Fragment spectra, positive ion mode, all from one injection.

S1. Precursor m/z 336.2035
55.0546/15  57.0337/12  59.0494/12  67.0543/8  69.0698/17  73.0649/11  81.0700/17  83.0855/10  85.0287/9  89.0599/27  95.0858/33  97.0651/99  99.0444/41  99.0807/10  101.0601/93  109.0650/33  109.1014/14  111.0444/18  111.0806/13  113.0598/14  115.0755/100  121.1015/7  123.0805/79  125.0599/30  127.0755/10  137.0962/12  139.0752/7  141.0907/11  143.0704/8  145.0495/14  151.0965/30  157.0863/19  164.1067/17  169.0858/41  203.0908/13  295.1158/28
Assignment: Ion C15H30NO7+, likely [M+NH4]+ of C15H26O7; structure open. (p = 0.89). RT 684 s.
Annotated peaks: 55.0546: C4H7+; 57.0337: C3H5O+; 59.0494: C3H7O+; 67.0543: C5H7+; 69.0698: C5H9+; 73.0649: C4H9O+; 81.0700: C6H9+; 83.0855: C6H11+; 85.0287: C4H5O2+; 89.0599: C4H9O2+; 95.0858: C7H11+; 97.0651: C6H9O+; 99.0444: C5H7O2+; 99.0807: C6H11O+; 101.0601: C5H9O2+; 109.0650: C7H9O+; 109.1014: C8H13+; 111.0444: C6H7O2+; 111.0806: C7H11O+; 113.0598: C6H9O2+; 115.0755: C6H11O2+; 121.1015: C9H13+; 125.0599: C7H9O2+; 127.0755: C7H11O2+; 137.0962: C9H13O+; 139.0752: C8H11O2+; 141.0907: C8H13O2+; 143.0704: C7H11O3+; 145.0495: C6H9O4+; 151.0965: C6H15O4+; 157.0863: C8H13O3+; 164.1067: C10H14NO+; 169.0858: C9H13O3+; 203.0908: C9H15O5+

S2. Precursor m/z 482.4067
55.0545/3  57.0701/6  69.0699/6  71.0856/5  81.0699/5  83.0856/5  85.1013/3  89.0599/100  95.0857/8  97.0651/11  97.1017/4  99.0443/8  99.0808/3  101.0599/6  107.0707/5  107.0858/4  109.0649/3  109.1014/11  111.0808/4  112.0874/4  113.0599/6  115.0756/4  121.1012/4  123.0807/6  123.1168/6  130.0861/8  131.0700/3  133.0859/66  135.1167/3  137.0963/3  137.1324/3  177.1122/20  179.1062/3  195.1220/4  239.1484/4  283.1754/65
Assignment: Ion C25H56NO7+, likely [M+NH4]+ of C25H52O7; structure open. (p = 0.84). RT 683 s.
Annotated peaks: 57.0701: C4H9+; 69.0699: C5H9+; 71.0856: C5H11+; 81.0699: C6H9+; 83.0856: C6H11+; 95.0857: C7H11+; 97.0651: C6H9O+; 99.0443: C5H7O2+; 101.0599: C5H9O2+; 107.0707: C4H11O3+; 109.1014: C8H13+; 111.0808: C7H11O+; 113.0599: C6H9O2+; 121.1012: C9H13+; 123.1168: C9H15+; 195.1220: C8H19O5+; 239.1484: C10H23O6+; 283.1754: C12H27O7+
Chance of each structure for C25H52O7 [M+NH4]+: CCCCCCCCCCCCCOCCOCCOCCOCCOCCOCCO: 13%; CCCCCCCCCCCC(C)OCCOCCOCCOCCOCCOCCO (in silico): 7%; other: 80%

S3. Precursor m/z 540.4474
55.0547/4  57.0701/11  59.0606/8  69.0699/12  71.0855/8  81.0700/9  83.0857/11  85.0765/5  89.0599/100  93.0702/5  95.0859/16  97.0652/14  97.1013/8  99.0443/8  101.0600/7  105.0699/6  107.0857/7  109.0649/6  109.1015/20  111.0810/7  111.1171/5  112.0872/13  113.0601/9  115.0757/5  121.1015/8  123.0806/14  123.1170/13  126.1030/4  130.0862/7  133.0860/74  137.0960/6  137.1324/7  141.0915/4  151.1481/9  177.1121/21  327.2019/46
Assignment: Tentative composition C28H62NO8+. (p = 0.67). RT 676 s.
Annotated peaks: 55.0547: C4H7+; 57.0701: C4H9+; 69.0699: C5H9+; 71.0855: C5H11+; 81.0700: C6H9+; 83.0857: C6H11+; 93.0702: C7H9+; 95.0859: C7H11+; 97.0652: C6H9O+; 97.1013: C7H13+; 99.0443: C5H7O2+; 101.0600: C5H9O2+; 105.0699: C8H9+; 107.0857: C8H11+; 109.0649: C7H9O+; 109.1015: C8H13+; 111.0810: C7H11O+; 111.1171: C8H15+; 113.0601: C6H9O2+; 115.0757: C6H11O2+; 121.1015: C9H13+; 123.1170: C9H15+; 137.0960: C9H13O+; 137.1324: C10H17+; 141.0915: C8H13O2+; 151.1481: C11H19+; 327.2019: C14H31O8+
Chance of each structure for C28H58O8 [M+NH4]+: CCCCCCCCCCCCCCOCCOCCOCCOCCOCCOCCOCCO: 38%; other: 62%

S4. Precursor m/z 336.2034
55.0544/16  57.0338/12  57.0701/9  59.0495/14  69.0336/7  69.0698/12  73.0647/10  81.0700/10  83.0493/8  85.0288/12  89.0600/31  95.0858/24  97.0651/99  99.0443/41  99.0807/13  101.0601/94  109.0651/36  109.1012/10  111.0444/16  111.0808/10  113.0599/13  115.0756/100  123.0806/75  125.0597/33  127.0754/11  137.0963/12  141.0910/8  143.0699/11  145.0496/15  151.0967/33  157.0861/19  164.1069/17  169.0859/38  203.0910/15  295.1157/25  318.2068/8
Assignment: Ion C15H30NO7+, likely [M+NH4]+ of C15H26O7; structure open. (p = 0.89). RT 677 s.
Annotated peaks: 55.0544: C4H7+; 57.0338: C3H5O+; 57.0701: C4H9+; 59.0495: C3H7O+; 69.0336: C4H5O+; 69.0698: C5H9+; 73.0647: C4H9O+; 81.0700: C6H9+; 83.0493: C5H7O+; 85.0288: C4H5O2+; 89.0600: C4H9O2+; 95.0858: C7H11+; 97.0651: C6H9O+; 99.0443: C5H7O2+; 99.0807: C6H11O+; 101.0601: C5H9O2+; 109.0651: C7H9O+; 109.1012: C8H13+; 111.0444: C6H7O2+; 111.0808: C7H11O+; 113.0599: C6H9O2+; 115.0756: C6H11O2+; 125.0597: C7H9O2+; 127.0754: C7H11O2+; 137.0963: C9H13O+; 141.0910: C8H13O2+; 143.0699: C7H11O3+; 145.0496: C6H9O4+; 151.0967: C6H15O4+; 157.0861: C8H13O3+; 164.1069: C10H14NO+; 169.0859: C9H13O3+; 203.0910: C9H15O5+

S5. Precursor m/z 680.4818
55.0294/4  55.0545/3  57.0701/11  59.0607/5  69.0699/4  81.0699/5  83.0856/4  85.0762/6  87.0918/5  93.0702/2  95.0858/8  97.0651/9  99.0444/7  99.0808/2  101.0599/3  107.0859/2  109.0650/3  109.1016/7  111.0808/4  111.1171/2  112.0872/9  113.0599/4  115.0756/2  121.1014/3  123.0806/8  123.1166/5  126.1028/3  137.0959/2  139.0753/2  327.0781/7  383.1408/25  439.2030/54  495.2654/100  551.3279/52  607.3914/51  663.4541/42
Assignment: [M+NH4]+ of C42H63O4P, probably Tris(2,4-di-tert-butylphenyl)phosphate, CC(C)(C)c1ccc(OP(=O)(Oc2ccc(C(C)(C)C)cc2C(C)(C)C)Oc2ccc(C(C)(C)C)cc2C(C)(C)C)c(C(C)(C)C)c1. Class: Organic phosphoric acids and derivatives. (p = 0.81). RT 678 s.
Annotated peaks: 57.0701: C4H9+; 69.0699: C5H9+; 81.0699: C6H9+; 83.0856: C6H11+; 95.0858: C7H11+; 97.0651: C6H9O+; 109.1016: C8H13+; 123.1166: C9H15+; 327.0781: C18H16O4P+; 383.1408: C22H24O4P+; 439.2030: C26H32O4P+; 495.2654: C30H40O4P+; 551.3279: C34H48O4P+; 607.3914: C38H56O4P+ loss of C4H11N; 663.4541: C42H64O4P+ loss of NH3
Chance of each structure for C42H63O4P [M+NH4]+: Tris(2,4-di-tert-butylphenyl)phosphate, CC(C)(C)c1ccc(OP(=O)(Oc2ccc(C(C)(C)C)cc2C(C)(C)C)Oc2ccc(C(C)(C)C)cc2C(C)(C)C)c(C(C)(C)C)c1: 81%; other: 19%

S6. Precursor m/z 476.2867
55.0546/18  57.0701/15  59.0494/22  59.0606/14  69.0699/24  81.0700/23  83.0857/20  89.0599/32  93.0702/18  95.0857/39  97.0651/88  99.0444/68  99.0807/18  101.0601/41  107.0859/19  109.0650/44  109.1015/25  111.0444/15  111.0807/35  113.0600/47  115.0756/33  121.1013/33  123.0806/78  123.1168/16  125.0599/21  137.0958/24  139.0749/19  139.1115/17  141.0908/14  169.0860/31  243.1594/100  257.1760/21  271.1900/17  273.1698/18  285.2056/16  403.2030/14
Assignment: Tentative composition C23H42NO9+. (p = 0.55). RT 683 s.
Annotated peaks: 55.0546: C4H7+; 57.0701: C4H9+; 59.0494: C3H7O+; 69.0699: C5H9+; 81.0700: C6H9+; 83.0857: C6H11+; 89.0599: C4H9O2+; 93.0702: C7H9+; 95.0857: C7H11+; 97.0651: C6H9O+; 99.0444: C5H7O2+; 99.0807: C6H11O+; 101.0601: C5H9O2+; 107.0859: C8H11+; 109.0650: C7H9O+; 109.1015: C8H13+; 111.0444: C6H7O2+; 111.0807: C7H11O+; 113.0600: C6H9O2+; 115.0756: C6H11O2+; 121.1013: C9H13+; 123.1168: C9H15+; 125.0599: C7H9O2+; 137.0958: C9H13O+; 139.0749: C8H11O2+; 139.1115: C9H15O+; 141.0908: C8H13O2+; 169.0860: C9H13O3+; 243.1594: C13H23O4+; 257.1760: C14H25O4+; 271.1900: C15H27O4+; 273.1698: C14H25O5+; 285.2056: C16H29O4+

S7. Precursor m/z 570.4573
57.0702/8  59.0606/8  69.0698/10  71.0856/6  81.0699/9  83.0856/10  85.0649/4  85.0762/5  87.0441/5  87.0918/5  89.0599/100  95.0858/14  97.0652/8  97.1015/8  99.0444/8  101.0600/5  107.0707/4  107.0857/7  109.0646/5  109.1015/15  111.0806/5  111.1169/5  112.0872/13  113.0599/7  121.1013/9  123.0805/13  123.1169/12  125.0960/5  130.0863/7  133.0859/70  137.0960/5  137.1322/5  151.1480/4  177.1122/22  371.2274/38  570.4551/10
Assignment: Tentative composition C29H64NO9+. This spectrum alone may not be enough to confirm it. (p = 0.58). RT 677 s.
Annotated peaks: 57.0702: C4H9+; 69.0698: C5H9+; 71.0856: C5H11+; 81.0699: C6H9+; 83.0856: C6H11+; 85.0649: C5H9O+; 87.0441: C4H7O2+; 89.0599: C4H9O2+; 95.0858: C7H11+; 97.0652: C6H9O+; 97.1015: C7H13+; 99.0444: C5H7O2+; 101.0600: C5H9O2+; 107.0707: C4H11O3+; 107.0857: C8H11+; 109.0646: C7H9O+; 109.1015: C8H13+; 111.0806: C7H11O+; 111.1169: C8H15+; 113.0599: C6H9O2+; 121.1013: C9H13+; 123.1169: C9H15+; 125.0960: C8H13O+; 133.0859: C6H13O3+; 137.0960: C9H13O+; 137.1322: C10H17+; 151.1480: C11H19+; 177.1122: C8H17O4+; 371.2274: C16H35O9+; 570.4551: C29H64NO9+ (precursor)
Chance of each structure for C29H60O9 [M+NH4]+: CCCCCCCCCCCCCOCCOCCOCCOCCOCCOCCOCCOCCO: 22%; CC(C)CCCCCCCCCCOCCOCCOCCOCCOCCOCCOCCOCCO: 6%; other: 72%

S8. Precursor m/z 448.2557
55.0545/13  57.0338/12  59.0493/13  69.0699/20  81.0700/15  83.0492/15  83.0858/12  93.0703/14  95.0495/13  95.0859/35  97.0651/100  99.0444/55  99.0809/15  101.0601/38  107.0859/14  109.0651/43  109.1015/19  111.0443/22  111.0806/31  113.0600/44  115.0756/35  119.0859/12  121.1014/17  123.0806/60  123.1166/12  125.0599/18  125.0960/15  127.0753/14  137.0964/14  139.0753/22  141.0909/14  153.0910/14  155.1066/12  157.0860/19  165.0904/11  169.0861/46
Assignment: Tentative composition C21H38NO9+. Another ion of the same compound would help confirm this. (p = 0.52). RT 682 s.
Annotated peaks: 55.0545: C4H7+; 57.0338: C3H5O+; 59.0493: C3H7O+; 69.0699: C5H9+; 81.0700: C6H9+; 83.0492: C5H7O+; 83.0858: C6H11+; 93.0703: C7H9+; 95.0495: C6H7O+; 95.0859: C7H11+; 97.0651: C6H9O+; 99.0444: C5H7O2+; 99.0809: C6H11O+; 101.0601: C5H9O2+; 107.0859: C8H11+; 109.0651: C7H9O+; 109.1015: C8H13+; 111.0443: C6H7O2+; 111.0806: C7H11O+; 113.0600: C6H9O2+; 115.0756: C6H11O2+; 119.0859: C9H11+; 121.1014: C9H13+; 123.1166: C9H15+; 125.0599: C7H9O2+; 125.0960: C8H13O+; 127.0753: C7H11O2+; 137.0964: C9H13O+; 139.0753: C8H11O2+; 141.0909: C8H13O2+; 153.0910: C9H13O2+; 155.1066: C9H15O2+; 157.0860: C8H13O3+; 165.0904: C10H13O2+; 169.0861: C9H13O3+

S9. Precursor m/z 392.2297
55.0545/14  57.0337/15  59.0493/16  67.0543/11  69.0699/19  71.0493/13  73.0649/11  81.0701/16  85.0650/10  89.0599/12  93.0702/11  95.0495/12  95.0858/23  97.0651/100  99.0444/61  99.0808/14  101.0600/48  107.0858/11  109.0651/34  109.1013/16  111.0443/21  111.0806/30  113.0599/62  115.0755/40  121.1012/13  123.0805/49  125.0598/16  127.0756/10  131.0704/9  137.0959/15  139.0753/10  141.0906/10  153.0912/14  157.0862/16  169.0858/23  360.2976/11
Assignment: Tentative composition C18H34NO8+. (p = 0.64). RT 680 s.
Annotated peaks: 55.0545: C4H7+; 57.0337: C3H5O+; 59.0493: C3H7O+; 67.0543: C5H7+; 69.0699: C5H9+; 71.0493: C4H7O+; 73.0649: C4H9O+; 81.0701: C6H9+; 85.0650: C5H9O+; 89.0599: C4H9O2+; 93.0702: C7H9+; 95.0495: C6H7O+; 95.0858: C7H11+; 97.0651: C6H9O+; 99.0444: C5H7O2+; 99.0808: C6H11O+; 101.0600: C5H9O2+; 107.0858: C8H11+; 109.0651: C7H9O+; 109.1013: C8H13+; 111.0443: C6H7O2+; 111.0806: C7H11O+; 113.0599: C6H9O2+; 115.0755: C6H11O2+; 121.1012: C9H13+; 125.0598: C7H9O2+; 127.0756: C7H11O2+; 131.0704: C6H11O3+; 137.0959: C9H13O+; 139.0753: C8H11O2+; 141.0906: C8H13O2+; 153.0912: C9H13O2+; 157.0862: C8H13O3+; 169.0858: C9H13O3+

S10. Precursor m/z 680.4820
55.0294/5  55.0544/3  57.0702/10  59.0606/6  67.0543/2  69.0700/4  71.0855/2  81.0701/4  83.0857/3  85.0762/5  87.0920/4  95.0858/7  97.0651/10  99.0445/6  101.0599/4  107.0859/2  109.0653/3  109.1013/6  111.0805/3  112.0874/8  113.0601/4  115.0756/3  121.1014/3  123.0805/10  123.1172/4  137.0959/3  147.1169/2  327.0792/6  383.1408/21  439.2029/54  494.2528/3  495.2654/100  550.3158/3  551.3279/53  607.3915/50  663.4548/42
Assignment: [M+NH4]+ of C42H63O4P, probably Tris(2,4-di-tert-butylphenyl)phosphate, CC(C)(C)c1ccc(OP(=O)(Oc2ccc(C(C)(C)C)cc2C(C)(C)C)Oc2ccc(C(C)(C)C)cc2C(C)(C)C)c(C(C)(C)C)c1. Class: Organic phosphoric acids and derivatives. (p = 0.81). RT 684 s.
Annotated peaks: 57.0702: C4H9+; 69.0700: C5H9+; 95.0858: C7H11+; 97.0651: C6H9O+; 109.1013: C8H13+; 327.0792: C18H16O4P+; 383.1408: C22H24O4P+; 439.2029: C26H32O4P+; 495.2654: C30H40O4P+; 551.3279: C34H48O4P+; 607.3915: C38H56O4P+ loss of C4H11N; 663.4548: C42H64O4P+ loss of NH3
Chance of each structure for C42H63O4P [M+NH4]+: Tris(2,4-di-tert-butylphenyl)phosphate, CC(C)(C)c1ccc(OP(=O)(Oc2ccc(C(C)(C)C)cc2C(C)(C)C)Oc2ccc(C(C)(C)C)cc2C(C)(C)C)c(C(C)(C)C)c1: 81%; other: 19%

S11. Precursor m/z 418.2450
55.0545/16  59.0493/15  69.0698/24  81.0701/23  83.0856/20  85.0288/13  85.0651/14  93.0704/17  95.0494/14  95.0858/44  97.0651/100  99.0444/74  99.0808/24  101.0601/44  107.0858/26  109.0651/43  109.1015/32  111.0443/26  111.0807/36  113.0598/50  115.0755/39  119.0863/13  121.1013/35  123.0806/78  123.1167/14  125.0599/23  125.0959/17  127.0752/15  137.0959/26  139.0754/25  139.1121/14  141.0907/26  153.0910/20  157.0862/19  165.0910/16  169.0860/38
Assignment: Tentative composition C20H36NO8+. (p = 0.80). RT 677 s.
Annotated peaks: 55.0545: C4H7+; 59.0493: C3H7O+; 69.0698: C5H9+; 81.0701: C6H9+; 83.0856: C6H11+; 85.0288: C4H5O2+; 85.0651: C5H9O+; 93.0704: C7H9+; 95.0494: C6H7O+; 95.0858: C7H11+; 97.0651: C6H9O+; 99.0444: C5H7O2+; 99.0808: C6H11O+; 101.0601: C5H9O2+; 107.0858: C8H11+; 109.0651: C7H9O+; 109.1015: C8H13+; 111.0443: C6H7O2+; 111.0807: C7H11O+; 113.0598: C6H9O2+; 115.0755: C6H11O2+; 119.0863: C9H11+; 121.1013: C9H13+; 123.1167: C9H15+; 125.0599: C7H9O2+; 125.0959: C8H13O+; 127.0752: C7H11O2+; 137.0959: C9H13O+; 139.0754: C8H11O2+; 139.1121: C9H15O+; 141.0907: C8H13O2+; 153.0910: C9H13O2+; 157.0862: C8H13O3+; 165.0910: C10H13O2+; 169.0860: C9H13O3+

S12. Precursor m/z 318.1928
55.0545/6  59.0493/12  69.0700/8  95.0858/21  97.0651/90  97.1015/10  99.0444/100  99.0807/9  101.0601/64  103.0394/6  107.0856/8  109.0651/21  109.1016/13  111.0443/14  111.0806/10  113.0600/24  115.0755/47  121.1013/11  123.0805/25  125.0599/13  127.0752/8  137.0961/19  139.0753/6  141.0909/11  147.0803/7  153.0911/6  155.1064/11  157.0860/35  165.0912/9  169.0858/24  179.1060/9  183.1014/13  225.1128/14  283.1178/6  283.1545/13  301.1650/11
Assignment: Ion C15H28NO6+, likely [M+NH4]+ of C15H24O6; structure open. (p = 0.87). RT 680 s.
Annotated peaks: 55.0545: C4H7+; 59.0493: C3H7O+; 69.0700: C5H9+; 95.0858: C7H11+; 97.0651: C6H9O+; 97.1015: C7H13+; 99.0444: C5H7O2+; 99.0807: C6H11O+; 101.0601: C5H9O2+; 103.0394: C4H7O3+; 107.0856: C8H11+; 109.0651: C7H9O+; 109.1016: C8H13+; 111.0443: C6H7O2+; 111.0806: C7H11O+; 113.0600: C6H9O2+; 115.0755: C6H11O2+; 121.1013: C9H13+; 125.0599: C7H9O2+; 127.0752: C7H11O2+; 137.0961: C9H13O+; 139.0753: C8H11O2+; 141.0909: C8H13O2+; 147.0803: C10H11O+; 153.0911: C9H13O2+; 155.1064: C9H15O2+; 157.0860: C8H13O3+; 165.0912: C10H13O2+; 169.0858: C9H13O3+; 183.1014: C10H15O3+; 225.1128: C12H17O4+ loss of C3H11NO2; 283.1545: C15H23O5+ loss of H2O + NH3; 301.1650: C15H25O6+ loss of NH3

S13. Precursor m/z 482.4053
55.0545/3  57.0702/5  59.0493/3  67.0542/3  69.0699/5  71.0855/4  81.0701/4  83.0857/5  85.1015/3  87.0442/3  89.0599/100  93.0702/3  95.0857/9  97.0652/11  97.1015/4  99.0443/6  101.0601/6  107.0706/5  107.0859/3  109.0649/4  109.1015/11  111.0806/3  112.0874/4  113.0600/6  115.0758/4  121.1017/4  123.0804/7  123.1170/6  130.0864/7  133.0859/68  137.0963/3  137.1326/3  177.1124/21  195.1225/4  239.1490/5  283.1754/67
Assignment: Ion C25H56NO7+, likely [M+NH4]+ of C25H52O7; structure open. (p = 0.84). RT 677 s.
Annotated peaks: 57.0702: C4H9+; 69.0699: C5H9+; 71.0855: C5H11+; 83.0857: C6H11+; 95.0857: C7H11+; 97.0652: C6H9O+; 99.0443: C5H7O2+; 101.0601: C5H9O2+; 107.0706: C4H11O3+; 109.1015: C8H13+; 113.0600: C6H9O2+; 115.0758: C6H11O2+; 123.1170: C9H15+; 239.1490: C10H23O6+; 283.1754: C12H27O7+
Chance of each structure for C25H52O7 [M+NH4]+: CCCCCCCCCCCCCOCCOCCOCCOCCOCCOCCO: 13%; CCCCCCCCCCCC(C)OCCOCCOCCOCCOCCOCCO (in silico): 7%; other: 80%

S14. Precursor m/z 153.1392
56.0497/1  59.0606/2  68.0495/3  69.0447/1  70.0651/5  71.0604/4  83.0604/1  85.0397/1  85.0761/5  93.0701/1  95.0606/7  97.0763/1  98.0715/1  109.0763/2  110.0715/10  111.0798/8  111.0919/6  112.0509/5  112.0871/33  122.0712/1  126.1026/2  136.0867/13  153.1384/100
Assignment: Tentative composition C9H17N2+. RT 679 s.

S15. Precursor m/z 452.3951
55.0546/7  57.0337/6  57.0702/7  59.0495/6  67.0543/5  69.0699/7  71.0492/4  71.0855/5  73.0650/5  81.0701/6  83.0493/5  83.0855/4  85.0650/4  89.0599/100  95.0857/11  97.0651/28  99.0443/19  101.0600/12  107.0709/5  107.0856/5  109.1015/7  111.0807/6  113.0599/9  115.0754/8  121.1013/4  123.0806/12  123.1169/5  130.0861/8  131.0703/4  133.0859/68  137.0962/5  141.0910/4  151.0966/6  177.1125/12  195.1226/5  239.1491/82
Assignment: Ion C24H54NO6+, likely [M+NH4]+ of C24H50O6; structure open. (p = 0.88). RT 683 s.
Annotated peaks: 55.0546: C4H7+; 57.0337: C3H5O+; 57.0702: C4H9+; 59.0495: C3H7O+; 67.0543: C5H7+; 69.0699: C5H9+; 71.0492: C4H7O+; 71.0855: C5H11+; 73.0650: C4H9O+; 81.0701: C6H9+; 83.0493: C5H7O+; 83.0855: C6H11+; 85.0650: C5H9O+; 95.0857: C7H11+; 97.0651: C6H9O+; 99.0443: C5H7O2+; 101.0600: C5H9O2+; 107.0709: C4H11O3+; 107.0856: C8H11+; 109.1015: C8H13+; 111.0807: C7H11O+; 113.0599: C6H9O2+; 115.0754: C6H11O2+; 121.1013: C9H13+; 123.1169: C9H15+; 131.0703: C6H11O3+; 137.0962: C9H13O+; 141.0910: C8H13O2+; 151.0966: C6H15O4+; 195.1226: C8H19O5+; 239.1491: C10H23O6+
Chance of each structure for C24H50O6 [M+NH4]+: CCCCCCCCCCCCCCOCCOCCOCCOCCOCCO: 30%; CCCCCCCCCCCCC(C)OCCOCCOCCOCCOCCO (in silico): 6%; CCCCCCCCCCCC(CC)OCCOCCOCCOCCOCCO (in silico): 3%; other: 61%

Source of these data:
Listed for the study as a whole: environmental samples, Synechococcus
Acquired on: Q Exactive
This injection: method: positive mode, Q Exactive, MS2 DDA; material: marine DOM extract with 5 ug/mL algae extract added
Project: DOM LCMS Interlab Ring Trial - Lab 2
